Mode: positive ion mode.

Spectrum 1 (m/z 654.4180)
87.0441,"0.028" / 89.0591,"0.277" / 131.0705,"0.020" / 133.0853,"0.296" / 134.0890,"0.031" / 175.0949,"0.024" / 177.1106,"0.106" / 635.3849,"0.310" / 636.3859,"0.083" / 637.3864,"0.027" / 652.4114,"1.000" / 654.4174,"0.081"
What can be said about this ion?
Likely HO-PEG14-OH, OCCOCCOCCOCCOCCOCCOCCOCCOCCOCCOCCOCCOCCOCCO (C28H58O15, [M+NH4]+). The selected precursor is its M+2 isotope peak. RT = 3.1 min

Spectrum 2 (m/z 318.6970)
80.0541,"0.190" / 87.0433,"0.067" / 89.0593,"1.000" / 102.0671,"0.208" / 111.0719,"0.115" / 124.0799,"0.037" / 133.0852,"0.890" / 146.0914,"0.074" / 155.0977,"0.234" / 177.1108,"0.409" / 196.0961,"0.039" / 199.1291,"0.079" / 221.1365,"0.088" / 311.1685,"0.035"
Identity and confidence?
By mass alone: 89.0593 C4H9O2+, 87.0433 C4H7O2+. Commonly read as 89.0593 (polyethylene glycol unit), though other structures fit. RT = 3.1 min

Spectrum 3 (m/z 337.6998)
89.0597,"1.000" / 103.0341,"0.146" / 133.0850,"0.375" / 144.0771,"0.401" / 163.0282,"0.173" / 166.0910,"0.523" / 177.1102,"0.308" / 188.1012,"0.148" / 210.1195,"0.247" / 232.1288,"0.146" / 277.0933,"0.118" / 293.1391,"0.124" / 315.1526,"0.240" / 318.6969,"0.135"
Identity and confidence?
By mass alone: 89.0597 C4H9O2+. Commonly read as 89.0597 (polyethylene glycol unit), though other structures fit. RT = 3.2 min

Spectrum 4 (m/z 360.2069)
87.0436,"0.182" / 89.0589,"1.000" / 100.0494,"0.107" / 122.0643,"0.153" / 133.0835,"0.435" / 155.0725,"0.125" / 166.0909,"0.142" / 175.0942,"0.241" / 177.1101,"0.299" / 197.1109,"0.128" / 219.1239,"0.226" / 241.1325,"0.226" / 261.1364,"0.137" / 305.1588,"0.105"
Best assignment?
By mass alone: 100.0494 C3H6N3O+, 89.0589 C4H9O2+, 87.0436 C4H7O2+. Commonly read as 89.0589 (polyethylene glycol unit), though other structures fit. RT = 3.2 min

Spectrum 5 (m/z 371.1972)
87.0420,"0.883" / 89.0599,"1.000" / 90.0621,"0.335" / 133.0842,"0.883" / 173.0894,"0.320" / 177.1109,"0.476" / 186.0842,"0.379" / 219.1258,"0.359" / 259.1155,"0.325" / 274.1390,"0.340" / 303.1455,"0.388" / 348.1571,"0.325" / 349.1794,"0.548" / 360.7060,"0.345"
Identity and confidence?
Best ion formula, uncertain: C21H27N2O4+. Much of the strong signal is not assigned to this ion. RT = 3.2 min

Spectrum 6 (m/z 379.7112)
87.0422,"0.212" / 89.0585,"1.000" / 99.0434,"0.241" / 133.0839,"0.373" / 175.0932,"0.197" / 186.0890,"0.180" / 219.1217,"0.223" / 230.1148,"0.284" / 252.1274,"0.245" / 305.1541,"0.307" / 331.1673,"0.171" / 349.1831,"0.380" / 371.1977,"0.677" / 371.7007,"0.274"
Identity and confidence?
By mass alone: 89.0585 C4H9O2+. Commonly read as 89.0585 (polyethylene glycol unit), though other structures fit. RT = 3.2 min

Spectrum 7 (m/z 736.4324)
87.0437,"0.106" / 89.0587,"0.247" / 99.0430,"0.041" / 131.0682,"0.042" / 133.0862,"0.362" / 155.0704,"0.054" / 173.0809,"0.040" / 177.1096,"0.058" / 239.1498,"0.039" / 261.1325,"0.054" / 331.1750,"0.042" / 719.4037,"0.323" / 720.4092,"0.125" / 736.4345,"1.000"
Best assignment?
Best ion formula, uncertain: C32H66NO17+. RT = 3.2 min.
Peak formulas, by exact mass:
- 87.0437 C4H7O2+
- 89.0587 C4H9O2+
- 99.0430 C5H7O2+
- 133.0862 C6H13O3+
- 155.0704 C8H11O3+
- 173.0809 C8H13O4+
- 239.1498 C10H23O6+
- 261.1325 C12H21O6+
- 331.1750 C16H27O7+
- 719.4037 C32H63O17+
- 736.4345 C32H66NO17+ (precursor)

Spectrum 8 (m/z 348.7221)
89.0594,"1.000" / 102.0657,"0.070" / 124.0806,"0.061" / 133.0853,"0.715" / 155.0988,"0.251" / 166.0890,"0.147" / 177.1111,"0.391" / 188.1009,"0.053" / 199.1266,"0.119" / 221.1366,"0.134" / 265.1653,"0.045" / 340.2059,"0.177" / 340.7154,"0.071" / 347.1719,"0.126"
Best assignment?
By mass alone: 102.0657 C3H8N3O+, 89.0594 C4H9O2+. Commonly read as 89.0594 (polyethylene glycol unit), though other structures fit. RT = 3.2 min

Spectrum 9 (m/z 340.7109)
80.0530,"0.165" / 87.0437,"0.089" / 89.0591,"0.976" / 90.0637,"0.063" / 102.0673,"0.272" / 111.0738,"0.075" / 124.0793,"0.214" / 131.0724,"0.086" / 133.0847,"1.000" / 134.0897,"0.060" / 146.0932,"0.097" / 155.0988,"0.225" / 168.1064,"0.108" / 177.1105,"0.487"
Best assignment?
By mass alone: 89.0591 C4H9O2+, 87.0437 C4H7O2+. Commonly read as 89.0591 (polyethylene glycol unit), though other structures fit. RT = 3.2 min

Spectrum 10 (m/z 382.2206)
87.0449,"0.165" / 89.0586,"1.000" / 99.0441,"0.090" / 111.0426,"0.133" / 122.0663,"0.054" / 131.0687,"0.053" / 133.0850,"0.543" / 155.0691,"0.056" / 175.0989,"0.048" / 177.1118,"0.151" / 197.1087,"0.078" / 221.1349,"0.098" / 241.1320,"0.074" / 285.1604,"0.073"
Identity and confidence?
Best ion formula, uncertain: C20H32NO6+. This scan alone may not settle the call. RT = 3.2 min.
Peak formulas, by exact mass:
- 89.0586 C4H9O2+
- 99.0441 C5H7O2+
- 133.0850 C6H13O3+
- 155.0691 C8H11O3+
- 177.1118 C8H17O4+

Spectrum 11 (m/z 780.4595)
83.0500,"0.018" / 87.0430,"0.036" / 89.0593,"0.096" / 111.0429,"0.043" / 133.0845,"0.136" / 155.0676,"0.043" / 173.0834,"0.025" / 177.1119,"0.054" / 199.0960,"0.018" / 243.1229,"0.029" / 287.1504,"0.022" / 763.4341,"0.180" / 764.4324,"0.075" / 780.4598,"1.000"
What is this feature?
Losses from the precursor: NH3 to 763.4341. By mass alone: 89.0593 C4H9O2+, 87.0430 C4H7O2+. Commonly read as 89.0593 (polyethylene glycol unit), though other structures fit. RT = 3.2 min

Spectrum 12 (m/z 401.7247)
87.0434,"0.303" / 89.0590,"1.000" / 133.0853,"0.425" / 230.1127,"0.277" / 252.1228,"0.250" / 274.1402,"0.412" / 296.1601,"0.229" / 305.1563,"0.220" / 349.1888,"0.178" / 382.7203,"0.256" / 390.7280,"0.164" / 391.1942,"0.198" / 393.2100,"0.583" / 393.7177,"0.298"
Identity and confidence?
By mass alone: 89.0590 C4H9O2+, 87.0434 C4H7O2+. Commonly read as 89.0590 (polyethylene glycol unit), though other structures fit. RT = 3.2 min

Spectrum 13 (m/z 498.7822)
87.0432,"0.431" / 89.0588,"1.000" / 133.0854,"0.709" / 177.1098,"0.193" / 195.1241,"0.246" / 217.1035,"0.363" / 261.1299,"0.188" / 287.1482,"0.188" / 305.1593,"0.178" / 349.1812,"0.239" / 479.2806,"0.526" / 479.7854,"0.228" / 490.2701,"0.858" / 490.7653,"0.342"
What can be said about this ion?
By mass alone: 89.0588 C4H9O2+, 87.0432 C4H7O2+. Commonly read as 89.0588 (polyethylene glycol unit), though other structures fit. RT = 3.2 min

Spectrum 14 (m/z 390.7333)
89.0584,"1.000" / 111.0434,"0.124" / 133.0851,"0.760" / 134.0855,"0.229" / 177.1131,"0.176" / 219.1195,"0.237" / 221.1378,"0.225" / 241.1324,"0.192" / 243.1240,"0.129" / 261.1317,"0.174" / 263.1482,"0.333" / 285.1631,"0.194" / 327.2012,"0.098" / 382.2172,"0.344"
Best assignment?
No confident match or formula. RT = 3.2 min

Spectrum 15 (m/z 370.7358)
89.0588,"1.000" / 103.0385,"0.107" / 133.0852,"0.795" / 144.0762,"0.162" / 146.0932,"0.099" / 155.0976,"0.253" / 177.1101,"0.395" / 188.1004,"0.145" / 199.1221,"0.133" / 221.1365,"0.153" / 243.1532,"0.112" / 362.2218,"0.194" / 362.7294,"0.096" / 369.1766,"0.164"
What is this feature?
By mass alone: 144.0762 C5H10N3O2+, 103.0385 C4H7O3+, 89.0588 C4H9O2+. Commonly read as 89.0588 (polyethylene glycol unit), though other structures fit. RT = 3.2 min

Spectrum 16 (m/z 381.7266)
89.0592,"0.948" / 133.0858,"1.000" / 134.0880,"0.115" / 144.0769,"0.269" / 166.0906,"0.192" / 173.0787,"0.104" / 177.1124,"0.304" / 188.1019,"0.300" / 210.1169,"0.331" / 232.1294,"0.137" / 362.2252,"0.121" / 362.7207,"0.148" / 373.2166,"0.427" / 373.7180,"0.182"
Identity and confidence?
By mass alone: 89.0592 C4H9O2+. Commonly read as 89.0592 (polyethylene glycol unit), though other structures fit. RT = 3.3 min

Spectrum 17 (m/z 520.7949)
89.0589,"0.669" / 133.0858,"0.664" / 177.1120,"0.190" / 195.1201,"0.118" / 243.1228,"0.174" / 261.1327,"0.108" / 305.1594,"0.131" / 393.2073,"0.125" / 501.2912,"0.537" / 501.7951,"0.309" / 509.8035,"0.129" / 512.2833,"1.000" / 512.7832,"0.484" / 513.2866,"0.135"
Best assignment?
By mass alone: 89.0589 C4H9O2+. Commonly read as 89.0589 (polyethylene glycol unit), though other structures fit. RT = 3.3 min

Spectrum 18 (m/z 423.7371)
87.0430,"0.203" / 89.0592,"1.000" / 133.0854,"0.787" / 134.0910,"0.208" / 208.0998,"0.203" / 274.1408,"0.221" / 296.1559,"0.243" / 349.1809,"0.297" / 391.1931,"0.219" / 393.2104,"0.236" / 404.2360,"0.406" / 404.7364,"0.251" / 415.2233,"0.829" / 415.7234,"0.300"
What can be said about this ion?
By mass alone: 89.0592 C4H9O2+, 87.0430 C4H7O2+. Commonly read as 89.0592 (polyethylene glycol unit), though other structures fit. RT = 3.3 min

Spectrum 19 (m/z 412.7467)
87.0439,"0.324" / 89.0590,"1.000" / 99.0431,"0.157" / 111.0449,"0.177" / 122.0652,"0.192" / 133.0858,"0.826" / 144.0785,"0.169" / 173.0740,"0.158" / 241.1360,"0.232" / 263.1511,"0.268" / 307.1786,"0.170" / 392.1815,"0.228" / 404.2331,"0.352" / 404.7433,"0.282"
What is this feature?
By mass alone: 89.0590 C4H9O2+, 87.0439 C4H7O2+. Commonly read as 89.0590 (polyethylene glycol unit), though other structures fit. RT = 3.3 min

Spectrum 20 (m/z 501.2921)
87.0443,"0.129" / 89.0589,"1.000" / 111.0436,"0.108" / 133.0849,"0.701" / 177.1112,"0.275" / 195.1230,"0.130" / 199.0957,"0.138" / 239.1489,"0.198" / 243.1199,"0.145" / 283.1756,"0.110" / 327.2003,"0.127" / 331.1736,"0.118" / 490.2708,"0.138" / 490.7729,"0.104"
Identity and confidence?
Best ion formula, uncertain: C22H45O12+. This scan alone may not settle the call. RT = 3.3 min.
Peak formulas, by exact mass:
- 87.0443 C4H7O2+
- 89.0589 C4H9O2+
- 111.0436 C6H7O2+
- 133.0849 C6H13O3+
- 177.1112 C8H17O4+
- 195.1230 C8H19O5+
- 199.0957 C10H15O4+
- 239.1489 C10H23O6+
- 283.1756 C12H27O7+
- 327.2003 C14H31O8+

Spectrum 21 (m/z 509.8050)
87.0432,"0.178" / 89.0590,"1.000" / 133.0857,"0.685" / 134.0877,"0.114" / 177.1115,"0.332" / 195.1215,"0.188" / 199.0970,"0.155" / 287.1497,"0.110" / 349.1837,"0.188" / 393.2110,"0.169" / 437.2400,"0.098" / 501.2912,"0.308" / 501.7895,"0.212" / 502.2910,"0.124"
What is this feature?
By mass alone: 89.0590 C4H9O2+, 87.0432 C4H7O2+. Commonly read as 89.0590 (polyethylene glycol unit), though other structures fit. RT = 3.3 min

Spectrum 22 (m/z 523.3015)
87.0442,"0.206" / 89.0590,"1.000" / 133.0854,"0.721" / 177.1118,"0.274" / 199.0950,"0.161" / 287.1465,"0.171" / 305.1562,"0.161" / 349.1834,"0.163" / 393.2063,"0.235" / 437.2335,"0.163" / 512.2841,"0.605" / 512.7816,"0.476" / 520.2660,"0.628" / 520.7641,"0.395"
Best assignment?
By mass alone: 89.0590 C4H9O2+, 87.0442 C4H7O2+. Commonly read as 89.0590 (polyethylene glycol unit), though other structures fit. RT = 3.3 min

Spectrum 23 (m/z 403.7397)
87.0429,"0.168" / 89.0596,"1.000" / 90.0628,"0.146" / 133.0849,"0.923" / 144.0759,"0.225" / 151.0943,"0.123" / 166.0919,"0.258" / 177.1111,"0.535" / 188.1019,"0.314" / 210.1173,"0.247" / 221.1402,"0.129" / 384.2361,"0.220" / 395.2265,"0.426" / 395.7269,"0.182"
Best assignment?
By mass alone: 144.0759 C5H10N3O2+, 89.0596 C4H9O2+, 87.0429 C4H7O2+. Commonly read as 89.0596 (polyethylene glycol unit), though other structures fit. RT = 3.3 min

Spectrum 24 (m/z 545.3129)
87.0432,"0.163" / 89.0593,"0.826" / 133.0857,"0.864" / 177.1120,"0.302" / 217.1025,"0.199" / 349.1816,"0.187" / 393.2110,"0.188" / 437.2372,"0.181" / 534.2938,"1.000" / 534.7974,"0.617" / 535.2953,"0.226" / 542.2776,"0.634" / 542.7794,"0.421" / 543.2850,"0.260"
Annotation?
Best ion formula, uncertain: C24H49O13+. This scan alone may not settle the call. RT = 3.3 min

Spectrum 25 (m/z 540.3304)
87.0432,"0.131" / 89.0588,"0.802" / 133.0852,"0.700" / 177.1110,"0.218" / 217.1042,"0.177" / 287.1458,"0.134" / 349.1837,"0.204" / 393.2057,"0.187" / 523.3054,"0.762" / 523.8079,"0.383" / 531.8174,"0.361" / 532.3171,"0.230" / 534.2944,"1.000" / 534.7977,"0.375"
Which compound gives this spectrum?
Losses from the precursor: NH3 to 523.3054. By mass alone: 89.0588 C4H9O2+, 87.0432 C4H7O2+. Commonly read as 89.0588 (polyethylene glycol unit), though other structures fit. RT = 3.3 min

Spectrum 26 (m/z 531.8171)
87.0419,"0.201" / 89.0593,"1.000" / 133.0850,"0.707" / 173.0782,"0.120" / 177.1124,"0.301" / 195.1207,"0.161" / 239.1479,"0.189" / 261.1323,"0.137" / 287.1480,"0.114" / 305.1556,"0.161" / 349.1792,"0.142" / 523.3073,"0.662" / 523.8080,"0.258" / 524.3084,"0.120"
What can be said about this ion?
By mass alone: 89.0593 C4H9O2+. Commonly read as 89.0593 (polyethylene glycol unit), though other structures fit. RT = 3.3 min

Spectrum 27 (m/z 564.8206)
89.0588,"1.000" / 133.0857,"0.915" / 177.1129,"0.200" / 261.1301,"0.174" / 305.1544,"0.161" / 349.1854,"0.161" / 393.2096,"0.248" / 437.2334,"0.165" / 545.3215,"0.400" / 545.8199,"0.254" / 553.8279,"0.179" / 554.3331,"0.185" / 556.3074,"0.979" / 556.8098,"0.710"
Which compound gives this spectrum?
By mass alone: 89.0588 C4H9O2+. Commonly read as 89.0588 (polyethylene glycol unit), though other structures fit. RT = 3.3 min

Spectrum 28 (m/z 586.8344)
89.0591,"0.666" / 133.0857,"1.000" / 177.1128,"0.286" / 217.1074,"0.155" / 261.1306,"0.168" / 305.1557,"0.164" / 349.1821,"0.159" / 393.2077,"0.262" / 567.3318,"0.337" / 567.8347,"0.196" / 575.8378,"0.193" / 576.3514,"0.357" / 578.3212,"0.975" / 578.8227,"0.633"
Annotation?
By mass alone: 89.0591 C4H9O2+. Commonly read as 89.0591 (polyethylene glycol unit), though other structures fit. RT = 3.3 min

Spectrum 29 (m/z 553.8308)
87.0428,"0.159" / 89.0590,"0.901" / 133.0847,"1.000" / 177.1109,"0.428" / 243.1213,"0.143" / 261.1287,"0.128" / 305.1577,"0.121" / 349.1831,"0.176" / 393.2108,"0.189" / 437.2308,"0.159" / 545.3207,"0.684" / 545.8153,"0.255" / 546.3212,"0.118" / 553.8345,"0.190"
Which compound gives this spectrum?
By mass alone: 89.0590 C4H9O2+. Commonly read as 89.0590 (polyethylene glycol unit), though other structures fit. RT = 3.4 min

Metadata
Organism: Homo sapiens
Acquired on: maXis impact HD
Preparation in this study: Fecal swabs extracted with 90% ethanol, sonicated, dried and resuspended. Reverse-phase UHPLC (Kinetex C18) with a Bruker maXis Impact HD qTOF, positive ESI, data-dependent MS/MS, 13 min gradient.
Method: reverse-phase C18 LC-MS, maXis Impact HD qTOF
Extract: 90% ethanol-water
Material: stool (fecal swab)
Study: American Gut Phase 1 - Metabolomics
MassIVE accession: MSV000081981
